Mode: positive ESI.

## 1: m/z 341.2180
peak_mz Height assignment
110.075 26
121.063 13
123.039 11 C2H7N2O4+
125.072 29 C6H9N2O+
129.102 33 C6H13N2O+
130.088 11
132.100 13
136.067 14
147.112 26 C6H15N2O2+
148.075 11 C9H10NO+
149.057 11 C4H9N2O4+
157.137 12
166.092 14
175.120 11
178.130 20
181.107 15 C8H13N4O+
195.075 65 C9H11N2O3+
209.094 13
215.143 14
223.151 15
227.101 10 C10H15N2O4+
227.155 12 C15H19N2+
229.127 12 C9H17N4O3+
244.127 36 C10H18N3O4+
244.166 100 C11H22N3O3+
252.066 10
254.154 13
294.134 10
What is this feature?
[M+H]+ of C16H28N4O4; probably prolylprolyllysine, NCCCCC(NC(=O)C1CCCN1C(=O)C1CCCN1)C(=O)O or a near isomer. This scan alone may not settle the call. Elutes at 27 s.
Chance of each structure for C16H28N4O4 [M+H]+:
  0.23 prolylprolyllysine, NCCCCC(NC(=O)C1CCCN1C(=O)C1CCCN1)C(=O)O
  0.77 something else

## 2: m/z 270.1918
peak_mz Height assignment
84.048 5
98.059 22 C5H8NO+
110.026 5
110.060 12 C6H8NO+
135.064 5
138.088 6
147.046 5
156.122 6
166.118 17
168.030 6
168.098 5
174.038 4
183.115 7
183.148 68 C10H19N2O+
184.154 15 C8H18N5+
186.104 5
195.071 4
211.143 100 C11H19N2O2+
212.147 36
213.148 5
228.071 5
229.120 5
231.116 7
239.067 9
253.166 5 C12H21N4O2+
257.078 8
258.081 4
270.188 24 C12H24N5O2+ (precursor)
Which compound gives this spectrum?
Tentative composition C12H24N5O2+. Elutes at 59 s.
Chance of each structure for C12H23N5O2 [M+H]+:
  0.38 cyclo(L-Leu-Arg), CC(C)CC1NC(=O)C(CCCNC(=N)N)NC1=O
  0.03 CCC(C)C1NC(=O)C(CCCNC(=N)N)NC1=O (in silico)
  0.59 something else

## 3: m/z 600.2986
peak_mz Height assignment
129.103 56 C6H13N2O+
136.061 14
148.058 10
201.121 16
203.066 21
222.125 17
240.133 79 C11H18N3O3+
241.136 10
245.076 27
256.166 9 C12H22N3O3+
262.103 36
263.086 13
274.100 13
311.207 17
321.192 44
326.128 8
339.203 47
340.203 15
351.163 13
361.174 10 C19H25N2O5+
378.126 16
436.219 10
453.245 27
454.230 20 C20H32N5O7+
455.230 9
484.194 10
583.268 18 C25H39N6O10+
600.294 100 C25H42N7O10+ (precursor)
Best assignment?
C25H42N7O10+; most likely C25H41N7O10 as [M+H]+. No structure assigned. Elutes at 41 s.

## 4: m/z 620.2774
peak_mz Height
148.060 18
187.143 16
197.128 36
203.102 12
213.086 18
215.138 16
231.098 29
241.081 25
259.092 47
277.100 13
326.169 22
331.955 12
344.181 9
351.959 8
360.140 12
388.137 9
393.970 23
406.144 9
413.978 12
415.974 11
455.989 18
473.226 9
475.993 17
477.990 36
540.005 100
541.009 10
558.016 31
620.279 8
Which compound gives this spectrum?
C25H42N5O13+; most likely C25H41N5O13 as [M+H]+. No structure assigned. Elutes at 48 s.

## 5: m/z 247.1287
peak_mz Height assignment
85.039 12 C3H5N2O+
96.083 7
98.024 18 C4H4NO2+
102.057 7
110.023 32 C5H4NO2+
110.070 16
111.019 8 C4H3N2O2+
111.073 10
113.104 21
117.056 15
124.036 11
125.048 9
125.070 45 C6H9N2O+
126.063 9
130.090 8
138.093 10
141.077 7
141.101 52 C7H13N2O+
153.100 9
155.118 9 C8H15N2O+
156.104 18
166.090 12
181.097 100 C9H13N2O2+
182.103 13
184.048 9
184.097 8 C9H14NO3+
210.097 9
212.088 10
Identity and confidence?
Tentatively aspartylleucine, CC(C)CC(NC(=O)C(N)CC(=O)O)C(=O)O or a related isomer (C10H18N2O5, [M+H]+). Likely class: Carboxylic acids and derivatives. Elutes at 37 s.

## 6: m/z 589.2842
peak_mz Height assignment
132.100 12
136.063 6
173.129 8 C8H17N2O2+
187.107 100 C8H15N2O3+
188.110 15
198.091 7 C13H12NO+
201.124 12 C9H17N2O3+
202.083 40
203.066 11
211.113 7
244.130 7
259.101 17
268.093 8
285.119 50
286.103 46 C11H16N3O6+
287.096 7
300.124 6
303.130 33
304.114 13 C11H18N3O7+
317.148 8
331.159 6
357.180 9
358.173 6 C14H24N5O6+
375.186 10
384.184 7
385.169 20
402.194 7
558.018 7
What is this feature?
Tentative composition C24H41N6O11+. Elutes at 59 s.

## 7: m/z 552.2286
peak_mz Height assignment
136.076 49 C8H10NO+
137.079 4
159.076 7 C6H11N2O3+
187.071 5 C7H11N2O4+
203.103 100 C8H15N2O4+
204.106 13
366.168 4
Which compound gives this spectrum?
Tentatively CC(NC(=O)C(N)CC(=O)O)C(=O)NC(Cc1ccc(O)cc1)C(=O)N1CCCC1C(=O)NC(CO)C(=O)O or a related isomer (C24H33N5O10, [M+H]+). Likely class: Polypeptides. Elutes at 69 s.
Chance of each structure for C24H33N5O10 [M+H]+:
  0.55 CC(NC(=O)C(N)CC(=O)O)C(=O)NC(Cc1ccc(O)cc1)C(=O)N1CCCC1C(=O)NC(CO)C(=O)O
  0.45 something else

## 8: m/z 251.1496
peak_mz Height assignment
98.059 7 C5H8NO+
110.070 25 C5H8N3+
122.096 4
125.070 16 C6H9N2O+
167.117 32 C9H15N2O+
178.132 5 C10H16N3+
194.128 6 C10H16N3O+
195.112 100 C10H15N2O2+
251.152 4 C12H19N4O2+ (precursor)
Identity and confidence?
C12H19N4O2+; most likely C12H18N4O2 as [M+H]+. No structure assigned. Elutes at 31 s.
Chance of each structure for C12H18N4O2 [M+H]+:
  0.37 Cyclo(histidyl-leucyl), CC(C)CC1NC(=O)C(Cc2cnc[nH]2)NC1=O
  0.63 something else

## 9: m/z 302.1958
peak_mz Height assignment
81.070 5 C6H9+
84.081 8 C5H10N+
95.083 6
102.091 100 C5H12NO+
103.094 10
123.117 41 C9H15+
124.120 4
128.106 12 C7H14NO+
302.196 28 C15H28NO5+ (precursor)
Best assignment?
[M+H]+ of C15H27NO5; best candidate, uncertain: CC1(C)CC(OC(=O)CCC(=O)O)CC(C)(C)N1CCO. Elutes at 58 s.
Chance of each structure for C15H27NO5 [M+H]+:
  0.65 CC1(C)CC(OC(=O)CCC(=O)O)CC(C)(C)N1CCO
  0.05 CC1(C)CC(O)CC(C)(C)N1CCOC(=O)CCC(=O)O
  0.04 CCON1C(C)(C)CC(OC(=O)CCC(=O)O)CC1(C)C
  0.03 CC(O)N1C(C)(C)CC(OC(=O)CCC(=O)O)CC1(C)C
  0.23 something else

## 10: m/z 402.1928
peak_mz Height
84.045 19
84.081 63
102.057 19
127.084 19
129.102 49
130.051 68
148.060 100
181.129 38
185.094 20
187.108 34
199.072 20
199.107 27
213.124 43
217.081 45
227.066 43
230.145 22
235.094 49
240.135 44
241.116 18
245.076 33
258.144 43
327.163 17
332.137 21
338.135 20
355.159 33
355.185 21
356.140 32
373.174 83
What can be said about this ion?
Low-mass fragments fit 84.081 C5H10N+, 84.045 C4H6NO+. Often a marker: 84.081 (lysine or pipecolate immonium), 84.045 (glutamate or glutamine fragment); isomers are possible. Formula: undetermined. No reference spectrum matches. Elutes at 54 s.

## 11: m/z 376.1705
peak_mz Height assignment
84.044 18 C4H6NO+
86.097 26 C5H12N+
88.040 6 C3H6NO2+
102.054 22 C4H8NO2+
132.100 33
136.037 9
139.049 16 C6H7N2O2+
141.101 14 C7H13N2O+
153.064 5
154.050 7 C7H8NO3+
155.081 16 C7H11N2O2+
155.114 8
166.085 17 C9H12NO2+
173.093 5 C7H13N2O3+
181.060 100 C8H9N2O3+
182.064 12
183.114 6
184.102 6
187.109 9
199.071 73 C8H11N2O4+
201.122 55 C9H17N2O3+
209.057 6
212.090 20 C10H14NO4+
217.080 29 C8H13N2O5+
227.066 16 C9H11N2O5+
245.077 7 C9H13N2O6+
247.129 19 C10H19N2O5+
294.141 5
Annotation?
Tentatively Glu-Asp-Leu, CC(C)CC(NC(=O)C(CC(=O)O)NC(=O)C(N)CCC(=O)O)C(=O)O or a related isomer (C15H25N3O8, [M+H]+). Elutes at 56 s.
Chance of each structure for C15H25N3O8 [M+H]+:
  0.18 Glu-Asp-Leu, CC(C)CC(NC(=O)C(CC(=O)O)NC(=O)C(N)CCC(=O)O)C(=O)O
  0.08 Glu-Asp-Ile, CCC(C)C(NC(=O)C(CC(=O)O)NC(=O)C(N)CCC(=O)O)C(=O)O
  0.74 something else

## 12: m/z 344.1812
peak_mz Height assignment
84.043 7 C4H6NO+
102.054 26 C4H8NO2+
103.056 3
116.069 100
117.071 6
120.079 5 C8H10N+
156.099 9
181.096 10 C9H13N2O2+
183.110 4
201.121 75 C9H17N2O3+
202.126 11
209.091 10 C10H13N2O3+
227.101 75 C10H15N2O4+
228.104 10
229.117 17 C10H17N2O4+
Annotation?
Composition C15H26N3O6+; not identified further. Elutes at 36 s.

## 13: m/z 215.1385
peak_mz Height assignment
84.078 5
95.061 10 C5H7N2+
98.057 5
99.092 23 C5H11N2+
108.063 6
110.069 21
113.074 6
116.069 100 C5H10NO2+
116.091 6
116.110 8
117.070 8 C9H9+
125.071 53 C6H9N2O+
126.071 6
127.083 7
128.092 4
129.099 5
130.085 4 C6H12NO2+
143.078 5
153.064 8
153.150 5
156.115 5
159.073 5
163.022 4
168.056 12
169.063 9
170.086 7
171.072 5
213.076 8
Best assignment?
C10H19N2O3+; most likely C10H18N2O3 as [M+H]+. No structure assigned. This scan alone may not settle the call. Elutes at 28 s.

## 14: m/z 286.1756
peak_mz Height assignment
84.078 6
86.099 5
116.070 100 C5H10NO2+
117.073 5
120.079 7
123.042 5
125.070 7 C6H9N2O+
125.110 5
129.104 8
130.100 6
136.014 9
136.061 6 C4H10NO4+
143.118 12 C7H15N2O+
152.055 9
153.043 11
153.106 17
154.083 5 C3H12N3O4+
159.028 5
163.086 13
181.098 34 C9H13N2O2+
187.107 30 C8H15N2O3+
188.112 4
194.077 6
195.101 4 C11H15O3+
211.091 5
223.102 4
229.099 20
241.129 5
Best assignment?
C13H24N3O4+; most likely C13H23N3O4 as [M+H]+. No structure assigned. This scan alone may not settle the call. Elutes at 32 s.
Chance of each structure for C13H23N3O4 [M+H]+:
  0.15 Val-Ala-Pro, CC(NC(=O)C(N)C(C)C)C(=O)N1CCCC1C(=O)O
  0.08 Gly-Leu-Pro, CC(C)CC(NC(=O)CN)C(=O)N1CCCC1C(=O)O
  0.07 CC(C)CC(N)C(=O)NCC(=O)N1CCCC1C(=O)O
  0.05 Gly-Ile-Pro, CCC(C)C(NC(=O)CN)C(=O)N1CCCC1C(=O)O
  0.04 Ala-Val-Pro, CC(N)C(=O)NC(C(=O)N1CCCC1C(=O)O)C(C)C
  0.61 something else

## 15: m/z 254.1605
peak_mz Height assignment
98.060 8 C5H8NO+
125.070 19 C6H9N2O+
167.117 29 C9H15N2O+
194.128 5 C10H16N3O+
195.112 100 C10H15N2O2+
196.116 13
254.161 6 C11H20N5O2+ (precursor)
Annotation?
Tentatively Verpacamide A, NC(N)=NCCCC1NC(=O)C2CCCN2C1=O or a related isomer (C11H19N5O2, [M+H]+). Elutes at 29 s.
Chance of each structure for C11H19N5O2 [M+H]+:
  0.68 Verpacamide A, NC(N)=NCCCC1NC(=O)C2CCCN2C1=O
  0.32 something else

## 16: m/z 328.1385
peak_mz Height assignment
91.055 8 C7H7+
103.053 13 C8H7+
105.071 11 C8H9+
110.074 7
116.069 9
119.047 13
120.080 100 C8H10N+
120.108 5
121.082 12
129.111 6
131.049 15 C9H7O+
132.076 14
133.063 6
134.096 18 C9H12N+
136.075 7 C8H10NO+
144.081 29 C10H10N+
155.078 7
162.091 38 C10H12NO+
166.082 8
167.083 7
184.067 5
195.107 8
216.099 10
228.103 8 C14H14NO2+
230.085 6
232.081 6 C9H14NO6+
264.122 18 C14H18NO4+
293.126 5
Which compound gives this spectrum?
C15H22NO7+; most likely C15H21NO7 as [M+H]+. No structure assigned. Elutes at 53 s.

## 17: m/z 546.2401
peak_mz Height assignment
181.065 4
185.092 5 C8H13N2O3+
187.105 4
195.075 3
199.071 10 C8H11N2O4+
203.102 100 C8H15N2O4+
204.105 12
212.105 3
215.139 41 C10H19N2O3+
216.140 6
217.083 10 C8H13N2O5+
227.065 16 C9H11N2O5+
230.113 19 C9H16N3O4+
231.118 3
235.092 5 C8H15N2O6+
245.075 36 C9H13N2O6+
298.175 4 C14H24N3O4+
316.183 8
331.155 5 C19H23O5+
332.143 13 C13H22N3O7+
333.150 4
Which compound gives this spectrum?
C22H36N5O11+; most likely C22H35N5O11 as [M+H]+. No structure assigned. Elutes at 56 s.
Chance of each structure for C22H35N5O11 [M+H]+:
  0.13 CC(C)C(NC(=O)C(CCC(=O)O)NC(=O)C(N)CC(=O)O)C(=O)N1CCCC1C(=O)NC(CO)C(=O)O (in silico)
  0.04 CC(C)C(NC(=O)C(CC(=O)O)NC(=O)C(N)CCC(=O)O)C(=O)N1CCCC1C(=O)NC(CO)C(=O)O (in silico)
  0.83 something else

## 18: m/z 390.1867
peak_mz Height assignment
84.044 29 C4H6NO+
86.096 28 C5H12N+
102.054 30 C4H8NO2+
116.071 7 C5H10NO2+
120.080 60 C8H10N+
130.049 50 C5H8NO3+
136.061 7
148.059 50 C5H10NO4+
166.086 18 C9H12NO2+
167.081 9 C8H11N2O2+
170.117 7 C9H16NO2+
173.127 13 C8H17N2O2+
181.097 18 C9H13N2O2+
183.114 7
187.107 22 C8H15N2O3+
188.112 11
195.075 8 C9H11N2O3+
197.128 25 C10H17N2O2+
209.090 28 C10H13N2O3+
211.103 9
213.086 9 C9H13N2O4+
215.138 100 C10H19N2O3+
216.140 7
227.103 18 C10H15N2O4+
241.079 63 C10H13N2O5+
242.086 10 C7H16NO8+
243.132 19 C11H19N2O4+
259.091 66 C10H15N2O6+
Best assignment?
Tentatively Leu-Glu-Glu, CC(C)CC(N)C(=O)NC(CCC(=O)O)C(=O)NC(CCC(=O)O)C(=O)O or a related isomer (C16H27N3O8, [M+H]+). Elutes at 36 s.
Chance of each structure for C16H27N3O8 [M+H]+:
  0.07 Leu-Glu-Glu, CC(C)CC(N)C(=O)NC(CCC(=O)O)C(=O)NC(CCC(=O)O)C(=O)O
  0.05 Ile-Glu-Glu, CCC(C)C(N)C(=O)NC(CCC(=O)O)C(=O)NC(CCC(=O)O)C(=O)O
  0.88 something else

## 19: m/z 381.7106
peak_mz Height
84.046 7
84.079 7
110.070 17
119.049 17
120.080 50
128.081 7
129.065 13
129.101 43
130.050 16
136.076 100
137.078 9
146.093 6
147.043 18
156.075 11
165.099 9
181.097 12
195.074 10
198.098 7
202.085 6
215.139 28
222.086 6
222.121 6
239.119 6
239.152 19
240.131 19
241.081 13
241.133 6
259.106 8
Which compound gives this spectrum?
Low-mass fragments fit 136.076 C8H10NO+, 130.050 C5H8NO3+, 84.079 C5H10N+. Often a marker: 136.076 (tyrosine immonium); isomers are possible. Formula: undetermined. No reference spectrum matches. Elutes at 51 s.

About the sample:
Sample origin: Staphylococcus aureus
Mass spectrometer: impact
Study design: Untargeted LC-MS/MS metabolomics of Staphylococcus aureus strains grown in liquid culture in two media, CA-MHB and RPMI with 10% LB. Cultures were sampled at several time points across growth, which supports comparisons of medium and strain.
This injection: medium: RPMI + 10% LB; method: positive polarity, MS2; time: 2.0 h; strain: TCH1516
Study: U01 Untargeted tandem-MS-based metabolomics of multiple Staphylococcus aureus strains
